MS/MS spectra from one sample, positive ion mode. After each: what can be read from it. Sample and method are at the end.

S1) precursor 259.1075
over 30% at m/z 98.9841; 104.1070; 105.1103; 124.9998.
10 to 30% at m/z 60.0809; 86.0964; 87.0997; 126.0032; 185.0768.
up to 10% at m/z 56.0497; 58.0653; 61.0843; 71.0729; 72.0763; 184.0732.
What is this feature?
Fragments with one fitting formula: 104.1070 C5H14NO+, 60.0809 C3H10N+. No formula scored well. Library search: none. The spectrum may be mixed. Eluted at 8.6 min. Collision energy 57.

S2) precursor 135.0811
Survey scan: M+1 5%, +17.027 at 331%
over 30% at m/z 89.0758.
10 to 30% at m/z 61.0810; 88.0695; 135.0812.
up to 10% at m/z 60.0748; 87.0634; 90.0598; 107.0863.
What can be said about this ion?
Neutral losses: CH2O2 to 89.0758, C2H2O3 to 61.0810. No formula scored well. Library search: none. Eluted at 8.6 min. Collision energy 57.

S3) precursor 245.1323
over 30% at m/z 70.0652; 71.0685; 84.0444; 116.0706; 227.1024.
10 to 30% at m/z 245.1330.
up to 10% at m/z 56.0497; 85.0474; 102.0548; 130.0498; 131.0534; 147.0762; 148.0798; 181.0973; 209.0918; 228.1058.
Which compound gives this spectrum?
[M+H]+ of C10H17N3O4; probably Pro-Gln, NC(=O)CCC(NC(=O)C1CCCN1)C(=O)O or a near isomer. Likely class: Carboxylic acids and derivatives. The selected precursor is its M+1 isotope peak. Confidence 0.78. The spectrum may be mixed. Eluted at 8.7 min. Collision energy 57.

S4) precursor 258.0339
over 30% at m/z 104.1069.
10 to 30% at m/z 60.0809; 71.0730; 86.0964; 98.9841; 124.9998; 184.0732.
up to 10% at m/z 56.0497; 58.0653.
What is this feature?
No formula scored well. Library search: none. Eluted at 8.6 min. Collision energy 57.

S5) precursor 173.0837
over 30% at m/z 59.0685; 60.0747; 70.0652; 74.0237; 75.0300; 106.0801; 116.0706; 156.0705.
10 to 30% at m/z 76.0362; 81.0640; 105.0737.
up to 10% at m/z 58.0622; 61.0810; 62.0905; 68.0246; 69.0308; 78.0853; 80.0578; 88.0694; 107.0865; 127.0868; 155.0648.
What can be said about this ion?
Fragments with one fitting formula: 70.0652 C4H8N+. No formula scored well. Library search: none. The spectrum may be mixed. Eluted at 8.6 min. Collision energy 57.

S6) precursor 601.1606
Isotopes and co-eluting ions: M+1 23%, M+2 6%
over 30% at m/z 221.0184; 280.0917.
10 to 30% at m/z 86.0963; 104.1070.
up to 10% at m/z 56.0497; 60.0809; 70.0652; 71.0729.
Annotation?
Fragments with one fitting formula: 104.1070 C5H14NO+, 86.0963 C5H12N+. No formula scored well. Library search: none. Eluted at 8.6 min. Collision energy 57.

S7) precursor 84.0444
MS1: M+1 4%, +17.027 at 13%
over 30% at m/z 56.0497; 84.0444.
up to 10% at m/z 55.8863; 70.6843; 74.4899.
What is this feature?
Composition C4H6NO+; not identified further. Possibly formed in the source. Confidence 0.98. Eluted at 8.6 min. Collision energy 57.
Annotated peaks: 84.0444 = C4H6NO+ (precursor); 56.0497 = C3H6N+

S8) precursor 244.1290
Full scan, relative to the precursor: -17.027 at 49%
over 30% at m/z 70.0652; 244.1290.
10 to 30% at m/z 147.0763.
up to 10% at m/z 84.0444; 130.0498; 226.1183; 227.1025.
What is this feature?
[M+H]+ of C10H17N3O4; probably Pro-Gln, NC(=O)CCC(NC(=O)C1CCCN1)C(=O)O or a near isomer. Likely class: Carboxylic acids and derivatives. Confidence 0.83. Eluted at 8.6 min. Collision energy 57.
Annotated peaks: 244.1290 = C10H18N3O4+ (precursor); 227.1025 = C10H15N2O4+; 147.0763 = C5H11N2O3+; 130.0498 = C5H8NO3+; 84.0444 = C4H6NO+; 70.0652 = C4H8N+
Ranked candidates for C10H17N3O4 [M+H]+: Pro-Gln, NC(=O)CCC(NC(=O)C1CCCN1)C(=O)O 0.83; something else 0.17

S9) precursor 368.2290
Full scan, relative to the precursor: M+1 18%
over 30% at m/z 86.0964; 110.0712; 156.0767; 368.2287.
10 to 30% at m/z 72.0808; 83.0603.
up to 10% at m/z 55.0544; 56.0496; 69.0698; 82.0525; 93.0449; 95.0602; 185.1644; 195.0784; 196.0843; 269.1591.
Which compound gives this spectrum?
Likely formula C17H29N5O4 ([M+H]+, ion C17H30N5O4+). Confidence 0.98. Eluted at 8.5 min. Collision energy 57.
Annotated peaks: 368.2287 = C17H30N5O4+ (precursor); 185.1644 = C10H21N2O+; 156.0767 = C6H10N3O2+; 110.0712 = C5H8N3+; 95.0602 = C5H7N2+; 93.0449 = C5H5N2+; 86.0964 = C5H12N+; 83.0603 = C4H7N2+; 72.0808 = C4H10N+; 55.0544 = C4H7+
Ranked candidates for C17H29N5O4 [M+H]+: CCC(C)C(N)C(=O)NC(C(=O)NC(Cc1cnc[nH]1)C(=O)O)C(C)C 0.30; CC(C)CC(N)C(=O)NC(C(=O)NC(Cc1cnc[nH]1)C(=O)O)C(C)C 0.03; something else 0.67

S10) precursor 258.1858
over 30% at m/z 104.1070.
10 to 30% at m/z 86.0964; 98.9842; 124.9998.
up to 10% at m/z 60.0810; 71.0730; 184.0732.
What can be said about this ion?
Fragments with one fitting formula: 86.0964 C5H12N+, 60.0810 C3H10N+. Tentative formulas, best first: C17H24NO+ (68% of fragment height). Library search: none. The spectrum may be mixed. Eluted at 8.6 min. Collision energy 57.

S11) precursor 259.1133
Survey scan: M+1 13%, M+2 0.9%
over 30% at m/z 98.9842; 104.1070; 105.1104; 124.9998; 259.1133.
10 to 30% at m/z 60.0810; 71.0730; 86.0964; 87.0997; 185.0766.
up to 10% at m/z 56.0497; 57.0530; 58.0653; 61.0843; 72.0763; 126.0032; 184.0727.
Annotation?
Composition C8H21NO6P+; not identified further. The selected precursor is its M+1 isotope peak. Confidence 0.98. Eluted at 8.6 min. Collision energy 57.

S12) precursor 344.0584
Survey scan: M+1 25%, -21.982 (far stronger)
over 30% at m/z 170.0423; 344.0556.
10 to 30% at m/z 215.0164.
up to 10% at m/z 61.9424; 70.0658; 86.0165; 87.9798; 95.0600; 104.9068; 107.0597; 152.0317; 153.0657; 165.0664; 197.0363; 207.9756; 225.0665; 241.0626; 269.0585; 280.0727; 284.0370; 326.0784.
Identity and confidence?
Neutral losses: C5H7NO3 to 215.0164. Fragments with one fitting formula: 153.0657 C7H9N2O2+. No formula scored well. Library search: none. Eluted at 8.6 min. Collision energy 57.

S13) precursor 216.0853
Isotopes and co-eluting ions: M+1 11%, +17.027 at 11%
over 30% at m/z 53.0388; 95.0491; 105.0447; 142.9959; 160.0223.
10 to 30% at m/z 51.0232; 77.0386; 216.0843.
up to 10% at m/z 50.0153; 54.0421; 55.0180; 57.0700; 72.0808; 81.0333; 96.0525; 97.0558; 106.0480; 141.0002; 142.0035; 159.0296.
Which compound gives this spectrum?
Neutral losses: C4H8 to 160.0223. Fragments with one fitting formula: 105.0447 C6H5N2+, 95.0491 C6H7O+, 77.0386 C6H5+, 72.0808 C4H10N+, 57.0700 C4H9+, 53.0388 C4H5+, 51.0232 C4H3+. No formula scored well. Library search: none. Eluted at 8.5 min. Collision energy 57.

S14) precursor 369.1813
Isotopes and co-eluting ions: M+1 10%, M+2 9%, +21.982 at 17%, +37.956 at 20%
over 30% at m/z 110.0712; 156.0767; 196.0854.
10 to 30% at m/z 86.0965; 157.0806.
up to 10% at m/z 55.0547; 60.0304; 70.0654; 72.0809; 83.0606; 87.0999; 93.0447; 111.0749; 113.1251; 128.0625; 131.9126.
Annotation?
Fragments with one fitting formula: 156.0767 C6H10N3O2+, 110.0712 C5H8N3+, 86.0965 C5H12N+, 83.0606 C4H7N2+, 72.0809 C4H10N+. No formula scored well. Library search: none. Eluted at 8.5 min. Collision energy 57.

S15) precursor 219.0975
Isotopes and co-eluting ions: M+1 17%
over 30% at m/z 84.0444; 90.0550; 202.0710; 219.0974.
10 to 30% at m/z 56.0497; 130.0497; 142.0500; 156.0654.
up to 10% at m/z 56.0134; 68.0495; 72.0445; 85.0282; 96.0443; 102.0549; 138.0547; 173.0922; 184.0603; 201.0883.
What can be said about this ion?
[M+H]+ of C8H14N2O5, probably gamma-glutamyl-beta-alanine, NC(CCC(=O)NCCC(=O)O)C(=O)O. Confidence 0.78. Eluted at 8.7 min. Collision energy 57.
Annotated peaks: 219.0974 = C8H15N2O5+ (precursor); 202.0710 = C8H12NO5+; 184.0603 = C8H10NO4+; 173.0922 = C7H13N2O3+; 156.0654 = C7H10NO3+; 142.0500 = C6H8NO3+; 138.0547 = C7H8NO2+; 130.0497 = C5H8NO3+; 96.0443 = C5H6NO+; 90.0550 = C3H8NO2+; 84.0444 = C4H6NO+; 72.0445 = C3H6NO+; 56.0497 = C3H6N+
Ranked candidates for C8H14N2O5 [M+H]+: gamma-glutamyl-beta-alanine, NC(CCC(=O)NCCC(=O)O)C(=O)O 0.78; CC(NC(=O)CCC(N)C(=O)O)C(=O)O 0.04; something else 0.18

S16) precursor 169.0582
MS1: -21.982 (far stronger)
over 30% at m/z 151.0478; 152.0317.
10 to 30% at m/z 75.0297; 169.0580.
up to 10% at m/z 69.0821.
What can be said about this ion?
Tentatively Glutamine, NC(=O)CCC(N)C(=O)O or a related isomer (C5H10N2O3, [M+Na]+). Confidence 0.57. Eluted at 8.6 min. Collision energy 57.
Annotated peaks: 169.0580 = C5H10N2NaO3+ (precursor); 152.0317 = C5H7NNaO3+; 151.0478 = C5H8N2NaO2+
Ranked candidates for C5H10N2O3 [M+Na]+: Glutamine, NC(=O)CCC(N)C(=O)O 0.44; something else 0.56

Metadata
Source: Homo sapiens
Instrument: Thermo Q Exactive HF hybrid Orbitrap
Material: A549 cells
Time: 4 days
Strain: A549
Treatment: mock infection (DMEM only)
Run details: genotype: Human
Data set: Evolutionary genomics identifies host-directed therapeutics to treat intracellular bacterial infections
